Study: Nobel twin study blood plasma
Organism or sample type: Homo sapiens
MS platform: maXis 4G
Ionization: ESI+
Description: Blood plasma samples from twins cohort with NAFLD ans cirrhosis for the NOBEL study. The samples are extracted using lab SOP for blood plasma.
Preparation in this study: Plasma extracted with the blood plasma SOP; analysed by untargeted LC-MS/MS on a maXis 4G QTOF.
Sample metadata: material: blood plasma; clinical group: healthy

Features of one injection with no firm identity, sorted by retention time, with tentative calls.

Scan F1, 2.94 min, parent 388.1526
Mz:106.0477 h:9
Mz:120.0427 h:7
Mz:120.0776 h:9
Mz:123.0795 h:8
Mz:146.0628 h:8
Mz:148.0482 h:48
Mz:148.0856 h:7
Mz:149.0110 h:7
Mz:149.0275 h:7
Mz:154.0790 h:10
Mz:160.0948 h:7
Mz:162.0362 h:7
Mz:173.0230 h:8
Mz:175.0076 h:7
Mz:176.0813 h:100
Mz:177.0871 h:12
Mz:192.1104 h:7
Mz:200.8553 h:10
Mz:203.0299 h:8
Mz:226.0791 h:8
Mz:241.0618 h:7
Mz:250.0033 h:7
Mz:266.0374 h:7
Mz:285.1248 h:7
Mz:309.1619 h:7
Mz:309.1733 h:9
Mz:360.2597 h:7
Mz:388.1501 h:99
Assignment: Unassigned.

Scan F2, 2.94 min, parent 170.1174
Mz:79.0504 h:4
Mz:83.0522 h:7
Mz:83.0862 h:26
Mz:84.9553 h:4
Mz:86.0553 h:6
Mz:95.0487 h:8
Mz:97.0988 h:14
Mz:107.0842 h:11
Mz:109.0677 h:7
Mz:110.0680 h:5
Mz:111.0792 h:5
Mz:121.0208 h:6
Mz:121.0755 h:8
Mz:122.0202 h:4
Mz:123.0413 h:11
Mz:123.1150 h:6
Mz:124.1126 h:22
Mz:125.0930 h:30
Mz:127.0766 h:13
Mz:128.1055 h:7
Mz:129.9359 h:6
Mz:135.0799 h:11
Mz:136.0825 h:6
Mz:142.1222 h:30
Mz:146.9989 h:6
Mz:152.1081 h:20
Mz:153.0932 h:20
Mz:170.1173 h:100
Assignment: Ion formula C9H16NO2+; adduct and structure open. This scan alone may not settle the call.

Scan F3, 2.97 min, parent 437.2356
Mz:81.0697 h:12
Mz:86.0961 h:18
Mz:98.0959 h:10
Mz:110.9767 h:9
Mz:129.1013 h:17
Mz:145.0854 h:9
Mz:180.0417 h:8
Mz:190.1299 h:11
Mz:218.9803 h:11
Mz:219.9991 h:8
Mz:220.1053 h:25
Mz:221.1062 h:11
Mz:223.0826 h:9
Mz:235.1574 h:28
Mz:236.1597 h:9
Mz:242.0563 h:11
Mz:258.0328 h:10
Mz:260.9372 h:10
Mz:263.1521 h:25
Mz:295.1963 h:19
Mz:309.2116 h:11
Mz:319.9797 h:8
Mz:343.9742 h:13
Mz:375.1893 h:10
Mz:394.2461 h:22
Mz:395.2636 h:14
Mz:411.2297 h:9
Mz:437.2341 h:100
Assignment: By mass alone: 145.0854 C7H13O3+, 98.0959 C6H12N+, 86.0961 C5H12N+, 81.0697 C6H9+. Commonly read as 86.0961 (leucine or isoleucine immonium), though other structures fit.

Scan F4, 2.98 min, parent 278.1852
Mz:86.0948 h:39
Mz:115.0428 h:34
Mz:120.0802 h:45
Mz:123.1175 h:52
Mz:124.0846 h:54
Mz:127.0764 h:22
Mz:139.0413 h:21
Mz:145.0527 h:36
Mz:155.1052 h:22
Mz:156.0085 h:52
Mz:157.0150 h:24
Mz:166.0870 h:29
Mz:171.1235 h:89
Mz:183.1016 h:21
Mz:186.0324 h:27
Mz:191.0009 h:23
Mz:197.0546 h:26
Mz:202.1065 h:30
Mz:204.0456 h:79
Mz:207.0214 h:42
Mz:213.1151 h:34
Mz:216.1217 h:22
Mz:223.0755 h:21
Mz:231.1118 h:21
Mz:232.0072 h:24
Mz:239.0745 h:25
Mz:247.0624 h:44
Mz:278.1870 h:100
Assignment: By mass alone: 120.0802 C8H10N+. Commonly read as 120.0802 (phenylalanine immonium), though other structures fit.

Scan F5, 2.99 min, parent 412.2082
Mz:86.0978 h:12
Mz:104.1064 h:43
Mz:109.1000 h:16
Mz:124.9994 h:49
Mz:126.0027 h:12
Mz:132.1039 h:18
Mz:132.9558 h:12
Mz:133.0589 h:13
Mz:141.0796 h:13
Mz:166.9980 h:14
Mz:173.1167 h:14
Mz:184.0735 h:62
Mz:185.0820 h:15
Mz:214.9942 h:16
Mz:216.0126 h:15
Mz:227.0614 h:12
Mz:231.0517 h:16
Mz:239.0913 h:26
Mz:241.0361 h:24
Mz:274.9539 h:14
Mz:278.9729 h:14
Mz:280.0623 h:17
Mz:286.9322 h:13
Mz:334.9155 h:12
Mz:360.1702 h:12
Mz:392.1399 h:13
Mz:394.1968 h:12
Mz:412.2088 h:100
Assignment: Best ion formula, uncertain: C17H35NO8P+. This scan alone may not settle the call.

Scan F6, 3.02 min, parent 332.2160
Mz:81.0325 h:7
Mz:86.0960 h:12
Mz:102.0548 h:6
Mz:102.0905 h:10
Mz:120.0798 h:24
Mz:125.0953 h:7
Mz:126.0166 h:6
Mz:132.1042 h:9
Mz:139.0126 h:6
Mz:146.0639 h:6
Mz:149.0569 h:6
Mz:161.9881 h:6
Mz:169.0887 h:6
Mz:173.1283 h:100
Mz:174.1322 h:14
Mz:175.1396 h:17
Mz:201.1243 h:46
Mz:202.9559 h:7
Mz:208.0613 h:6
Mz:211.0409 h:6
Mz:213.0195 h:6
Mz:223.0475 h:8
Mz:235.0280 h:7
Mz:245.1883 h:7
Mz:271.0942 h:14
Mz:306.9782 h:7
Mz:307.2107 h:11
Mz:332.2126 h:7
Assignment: By mass alone: 173.1283 C8H17N2O2+, 102.0548 C4H8NO2+, 86.0960 C5H12N+.

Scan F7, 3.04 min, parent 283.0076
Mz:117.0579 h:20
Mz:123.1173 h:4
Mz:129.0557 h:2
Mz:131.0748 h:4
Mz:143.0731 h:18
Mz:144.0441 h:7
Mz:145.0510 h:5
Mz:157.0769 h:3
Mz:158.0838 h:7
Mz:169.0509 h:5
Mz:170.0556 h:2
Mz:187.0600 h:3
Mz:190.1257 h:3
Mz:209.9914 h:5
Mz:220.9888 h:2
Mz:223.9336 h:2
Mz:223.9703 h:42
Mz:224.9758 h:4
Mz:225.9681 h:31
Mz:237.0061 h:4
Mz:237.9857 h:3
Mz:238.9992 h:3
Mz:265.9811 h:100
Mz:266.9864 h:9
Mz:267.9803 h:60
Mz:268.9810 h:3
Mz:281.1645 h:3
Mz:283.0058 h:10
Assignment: [M+H]+ of C11H11BrN2O2; a weak lead is 5-Bromo-tryptophan, NC(Cc1c[nH]c2ccc(Br)cc12)C(=O)O or something close to it. Class: Indoles and derivatives. Confidence 0.50.
Chance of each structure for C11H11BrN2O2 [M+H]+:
- 2-amino-3-(6-bromo-1H-indol-3-yl)propanoic acid, NC(Cc1c[nH]c2cc(Br)ccc12)C(=O)O: 0.28
- 5-Bromo-tryptophan, NC(Cc1c[nH]c2ccc(Br)cc12)C(=O)O: 0.23
- something else: 0.49
Peaks:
- 283.0058 C11H12BrN2O2+ (precursor)
- 265.9811 C11H9BrNO2+ (loss of NH3)
- 223.9703 C9H7BrNO+ (loss of C2H5NO)
- 209.9914 C9H9BrN+ (loss of C2H3NO2)
- 144.0441 C9H6NO+
- 143.0731 C10H9N+•
- 117.0579 C8H7N+•

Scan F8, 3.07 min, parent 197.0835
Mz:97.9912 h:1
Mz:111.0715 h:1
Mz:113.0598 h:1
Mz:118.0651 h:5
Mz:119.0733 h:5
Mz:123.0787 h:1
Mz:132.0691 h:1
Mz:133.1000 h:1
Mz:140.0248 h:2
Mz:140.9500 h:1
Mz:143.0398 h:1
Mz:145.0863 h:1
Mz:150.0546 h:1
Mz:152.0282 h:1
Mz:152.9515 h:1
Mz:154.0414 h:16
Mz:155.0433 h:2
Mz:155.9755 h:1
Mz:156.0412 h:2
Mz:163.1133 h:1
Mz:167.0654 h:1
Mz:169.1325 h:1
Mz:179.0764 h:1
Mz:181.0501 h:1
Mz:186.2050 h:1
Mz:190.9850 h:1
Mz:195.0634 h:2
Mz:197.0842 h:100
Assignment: Tentatively 1-(3-Chlorophenyl)piperazine, Clc1cccc(N2CCNCC2)c1 (C10H13ClN2, [M+H]+). This scan alone may not settle the call. Confidence 0.52.
Chance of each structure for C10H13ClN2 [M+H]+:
- 1-(3-Chlorophenyl)piperazine, Clc1cccc(N2CCNCC2)c1: 0.52
- Para-Chlorophenylpiperazine, Clc1ccc(N2CCNCC2)cc1: 0.22
- ortho-Chlorophenylpiperazine, Clc1ccccc1N1CCNCC1: 0.03
- something else: 0.23
Peaks:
- 197.0842 C10H14ClN2+ (precursor)
- 154.0414 C8H9ClN+ (loss of C2H5N)
- 119.0733 C8H9N+•
- 118.0651 C8H8N+ (loss of C2H6ClN)

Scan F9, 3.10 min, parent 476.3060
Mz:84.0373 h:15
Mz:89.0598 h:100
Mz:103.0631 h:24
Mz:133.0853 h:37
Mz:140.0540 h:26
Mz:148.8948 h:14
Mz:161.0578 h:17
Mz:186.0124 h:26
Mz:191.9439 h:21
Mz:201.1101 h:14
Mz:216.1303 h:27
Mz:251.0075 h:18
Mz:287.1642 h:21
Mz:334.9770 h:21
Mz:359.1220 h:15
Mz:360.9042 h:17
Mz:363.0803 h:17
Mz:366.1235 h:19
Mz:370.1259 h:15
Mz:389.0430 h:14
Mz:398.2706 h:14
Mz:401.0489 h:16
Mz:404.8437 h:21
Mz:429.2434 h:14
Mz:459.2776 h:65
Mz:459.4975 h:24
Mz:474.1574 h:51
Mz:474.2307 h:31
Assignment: Best ion formula, uncertain: C20H46NO11+. Much of the strong signal is not assigned to this ion.

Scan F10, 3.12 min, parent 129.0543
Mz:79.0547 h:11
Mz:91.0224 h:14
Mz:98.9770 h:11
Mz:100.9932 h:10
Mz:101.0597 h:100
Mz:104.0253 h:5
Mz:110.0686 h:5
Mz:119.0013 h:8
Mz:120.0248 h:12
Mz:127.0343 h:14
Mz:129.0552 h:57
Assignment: Likely formula C6H8O3 ([M+H]+, ion C6H9O3+). This scan alone may not settle the call. Confidence 0.78.
Chance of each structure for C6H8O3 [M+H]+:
- 3-oxopent-1-enyl formate, CCC(=O)C=COC=O: 0.21
- Furaneol, CC1=C(O)C(=O)C(C)O1: 0.06
- 5-methylperoxypenta-2,4-dienal, COOC=CC=CC=O: 0.03
- something else: 0.70
Peaks:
- 129.0552 C6H9O3+ (precursor)
- 101.0597 C5H9O2+ (loss of CO)

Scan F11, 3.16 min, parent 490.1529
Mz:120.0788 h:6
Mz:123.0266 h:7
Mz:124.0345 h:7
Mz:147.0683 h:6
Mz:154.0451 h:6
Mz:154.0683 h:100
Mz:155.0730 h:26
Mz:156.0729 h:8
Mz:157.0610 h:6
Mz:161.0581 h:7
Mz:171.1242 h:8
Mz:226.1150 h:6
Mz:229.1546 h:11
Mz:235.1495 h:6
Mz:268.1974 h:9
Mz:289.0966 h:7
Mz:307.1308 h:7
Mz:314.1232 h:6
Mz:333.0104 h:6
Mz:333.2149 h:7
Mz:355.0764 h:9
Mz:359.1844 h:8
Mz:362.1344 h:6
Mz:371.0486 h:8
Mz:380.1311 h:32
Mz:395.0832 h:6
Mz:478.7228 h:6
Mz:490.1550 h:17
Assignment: Likely formula C24H27NO8S ([M+H]+, ion C24H28NO8S+). Class: Organooxygen compounds. Confidence 0.74.
Chance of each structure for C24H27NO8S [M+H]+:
- 4-Hydroxy duloxetine glucuronide, CNCCC(Oc1ccc(OC2OC(C(=O)O)C(O)C(O)C2O)c2ccccc12)c1cccs1: 0.39
- CNCCC(Oc1cccc2c(OC3OC(C(=O)O)C(O)C(O)C3O)cccc12)c1cccs1: 0.11
- CNCCC(Oc1cccc2cc(OC3OC(C(=O)O)C(O)C(O)C3O)ccc12)c1cccs1: 0.09
- something else: 0.41
Peaks:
- 490.1550 C24H28NO8S+ (precursor)
- 380.1311 C22H22NO3S+
- 359.1844 C21H27O5+
- 314.1232 C14H20NO7+
- 154.0683 C8H12NS+
- 123.0266 C7H7S+

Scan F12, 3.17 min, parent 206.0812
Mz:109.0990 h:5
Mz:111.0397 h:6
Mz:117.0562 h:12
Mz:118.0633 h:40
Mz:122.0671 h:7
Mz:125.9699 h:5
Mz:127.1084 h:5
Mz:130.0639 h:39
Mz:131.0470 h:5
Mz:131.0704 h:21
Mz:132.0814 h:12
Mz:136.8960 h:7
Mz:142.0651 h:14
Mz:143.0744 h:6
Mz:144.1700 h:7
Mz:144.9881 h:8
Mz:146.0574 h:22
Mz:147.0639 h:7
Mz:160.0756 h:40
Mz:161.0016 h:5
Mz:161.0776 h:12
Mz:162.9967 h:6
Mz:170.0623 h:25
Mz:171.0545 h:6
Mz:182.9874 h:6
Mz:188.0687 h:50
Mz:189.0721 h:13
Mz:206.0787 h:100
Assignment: Losses from the precursor: CH2O2 to 160.0756, CH2O2 + H2O to 142.0651, C2H2O3 to 132.0814. By mass alone: 142.0651 C10H8N+.

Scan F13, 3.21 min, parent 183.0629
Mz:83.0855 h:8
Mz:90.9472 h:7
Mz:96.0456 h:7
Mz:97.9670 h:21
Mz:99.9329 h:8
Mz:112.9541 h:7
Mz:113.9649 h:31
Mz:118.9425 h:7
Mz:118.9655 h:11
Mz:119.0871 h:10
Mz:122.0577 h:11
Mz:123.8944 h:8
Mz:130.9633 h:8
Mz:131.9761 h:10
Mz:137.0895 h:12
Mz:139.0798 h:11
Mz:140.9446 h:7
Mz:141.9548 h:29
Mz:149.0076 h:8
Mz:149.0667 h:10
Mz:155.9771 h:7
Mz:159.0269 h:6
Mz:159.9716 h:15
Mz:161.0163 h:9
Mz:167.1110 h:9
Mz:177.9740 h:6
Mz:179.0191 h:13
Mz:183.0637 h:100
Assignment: Likely inorganic or metal-containing ion. This scan alone may not settle the call. Confidence 0.78.

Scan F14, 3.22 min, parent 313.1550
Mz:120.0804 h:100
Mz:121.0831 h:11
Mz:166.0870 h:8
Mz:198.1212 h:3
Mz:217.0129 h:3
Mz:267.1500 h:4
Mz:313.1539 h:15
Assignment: [M+H]+ of C18H20N2O3; a weak lead is Phe-Phe, NC(Cc1ccccc1)C(=O)NC(Cc1ccccc1)C(=O)O or something close to it. This scan alone may not settle the call. Confidence 0.52.
Chance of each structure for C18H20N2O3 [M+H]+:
- Phe-Phe, NC(Cc1ccccc1)C(=O)NC(Cc1ccccc1)C(=O)O: 0.52
- Cc1ccc(NC(=O)NC(Cc2ccccc2)C(=O)O)cc1C: 0.04
- something else: 0.44
Peaks:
- 313.1539 C18H21N2O3+ (precursor)
- 120.0804 C8H10N+

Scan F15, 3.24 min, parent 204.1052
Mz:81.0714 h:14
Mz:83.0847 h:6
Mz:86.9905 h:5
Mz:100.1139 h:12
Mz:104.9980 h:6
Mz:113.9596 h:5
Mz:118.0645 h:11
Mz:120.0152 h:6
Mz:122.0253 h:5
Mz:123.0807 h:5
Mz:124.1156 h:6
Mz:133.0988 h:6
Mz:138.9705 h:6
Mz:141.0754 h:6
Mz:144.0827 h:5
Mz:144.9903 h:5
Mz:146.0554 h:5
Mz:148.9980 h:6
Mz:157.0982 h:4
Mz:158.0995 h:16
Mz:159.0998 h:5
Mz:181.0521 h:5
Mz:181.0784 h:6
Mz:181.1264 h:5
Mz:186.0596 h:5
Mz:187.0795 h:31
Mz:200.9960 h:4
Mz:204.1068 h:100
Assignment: Losses from the precursor: NH3 to 187.0795, CH2O2 to 158.0995.
